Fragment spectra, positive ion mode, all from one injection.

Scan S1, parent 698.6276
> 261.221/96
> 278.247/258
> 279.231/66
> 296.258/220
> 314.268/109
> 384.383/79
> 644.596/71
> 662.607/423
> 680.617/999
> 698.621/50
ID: Ion C42H84NO6+, likely [M+H]+ of C42H83NO6; structure open. Retention time: 23.2 min.
Fragment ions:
261.221 C18H29O+
278.247 C18H32NO+
279.231 C18H31O2+
296.258 C18H34NO2+
314.268 C18H36NO3+
384.383 C24H50NO2+
644.596 C42H78NO3+
662.607 C42H80NO4+
680.617 C42H82NO5+
698.621 C42H84NO6+ precursor

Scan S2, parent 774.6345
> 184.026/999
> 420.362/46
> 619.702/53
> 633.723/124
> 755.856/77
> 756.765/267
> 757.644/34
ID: Tentative composition C44H89NO7P+. This scan alone may not settle the call. Much of the strong signal is not assigned to this ion. Retention time: 23.2 min.

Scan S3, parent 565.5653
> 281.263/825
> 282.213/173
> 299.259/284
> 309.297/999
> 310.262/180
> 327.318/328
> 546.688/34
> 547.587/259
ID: Composition C36H73N2O2+; not identified further. This scan alone may not settle the call. Much of the strong signal is not assigned to this ion. Retention time: 23.3 min.

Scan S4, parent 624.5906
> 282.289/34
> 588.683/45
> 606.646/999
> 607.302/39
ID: Tentative composition C39H78NO4+. Much of the strong signal is not assigned to this ion. Retention time: 23.3 min.

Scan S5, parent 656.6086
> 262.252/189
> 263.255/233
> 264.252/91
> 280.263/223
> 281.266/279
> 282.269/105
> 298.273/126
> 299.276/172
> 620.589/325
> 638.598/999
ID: Tentative composition C40H80NO5+. What was isolated is the M+2 isotope of that ion. Retention time: 23.4 min.

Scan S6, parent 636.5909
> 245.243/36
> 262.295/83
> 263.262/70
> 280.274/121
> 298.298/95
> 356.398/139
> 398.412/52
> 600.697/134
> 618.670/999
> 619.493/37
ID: Composition C40H78NO4+; not identified further. This scan alone may not settle the call. Much of the strong signal is not assigned to this ion. Retention time: 23.4 min.

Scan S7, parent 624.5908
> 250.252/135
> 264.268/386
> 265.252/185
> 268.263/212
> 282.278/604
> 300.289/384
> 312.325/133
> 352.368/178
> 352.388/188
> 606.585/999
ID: Composition C39H78NO4+; not identified further. Retention time: 23.5 min.
Fragment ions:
250.252 C17H32N+
264.268 C18H34N+
265.252 C18H33O+
268.263 C17H34NO+
282.278 C18H36NO+
300.289 C18H38NO2+
312.325 C20H42NO+

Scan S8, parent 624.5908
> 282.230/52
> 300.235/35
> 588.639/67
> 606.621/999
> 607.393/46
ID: Composition C39H78NO4+; not identified further. This scan alone may not settle the call. Retention time: 23.5 min.

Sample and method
Source given for the study: soil microbial community
MS platform: LTQ Orbitrap Velos Pro
Sample metadata: treatment: dry soil, no rewetting; material: arid grassland soil; time: 0 min after wet-up; method: LC-MS/MS positive mode, reversed-phase lipidomics
Dataset: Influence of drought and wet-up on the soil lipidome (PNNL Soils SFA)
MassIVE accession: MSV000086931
